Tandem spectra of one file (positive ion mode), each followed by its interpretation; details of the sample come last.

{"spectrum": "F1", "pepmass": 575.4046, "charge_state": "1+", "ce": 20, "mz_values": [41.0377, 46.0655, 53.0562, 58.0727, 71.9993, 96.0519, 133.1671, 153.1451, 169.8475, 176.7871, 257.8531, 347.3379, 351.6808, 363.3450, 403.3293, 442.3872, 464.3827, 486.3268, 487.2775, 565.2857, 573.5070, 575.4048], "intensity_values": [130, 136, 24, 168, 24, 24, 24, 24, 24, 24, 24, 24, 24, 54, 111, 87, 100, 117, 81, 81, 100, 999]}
By mass alone: 46.0655 C2H8N+, 41.0377 C3H5+. No formula scored well. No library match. Retention 18.5 min.

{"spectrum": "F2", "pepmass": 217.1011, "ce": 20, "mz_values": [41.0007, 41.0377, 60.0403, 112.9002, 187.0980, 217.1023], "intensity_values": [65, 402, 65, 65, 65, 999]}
By mass alone: 41.0377 C3H5+, 41.0007 C2HO+. No formula scored well. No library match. Retention 18.5 min.

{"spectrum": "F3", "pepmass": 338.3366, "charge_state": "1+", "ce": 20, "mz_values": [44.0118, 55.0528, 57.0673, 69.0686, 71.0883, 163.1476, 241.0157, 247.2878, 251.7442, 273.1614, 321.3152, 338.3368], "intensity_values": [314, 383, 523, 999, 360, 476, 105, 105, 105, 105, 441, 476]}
Composition C22H44NO+; not identified further. A better scan would help confirm this. Retention 18.5 min.
Fragment ions: 338.3368 precursor | 321.3152 C22H41O+ (loss of NH3) | 163.1476 C12H19+ | 69.0686 C5H9+ | 55.0528 C4H7+ | 44.0118 CH2NO+
Chance of each structure for C22H43NO [M+H]+: azacyclotricosan-2-one, O=C1CCCCCCCCCCCCCCCCCCCCCN1 (0.09) | not listed (0.91)

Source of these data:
Species: Homo sapiens
Instrument: Bruker TIMS tof MS
Preparation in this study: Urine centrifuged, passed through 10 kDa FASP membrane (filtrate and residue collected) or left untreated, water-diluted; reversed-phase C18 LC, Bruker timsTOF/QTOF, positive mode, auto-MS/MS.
Run details: material: urine; extract: untreated raw urine; chromatography: Reversed phase; Bruker Intensity Solo 1.8 C18-2 (2.1 × 100 mm 1.8 μm 90 Å); sample source: Urine; factor: Metabolite peak Area
Study: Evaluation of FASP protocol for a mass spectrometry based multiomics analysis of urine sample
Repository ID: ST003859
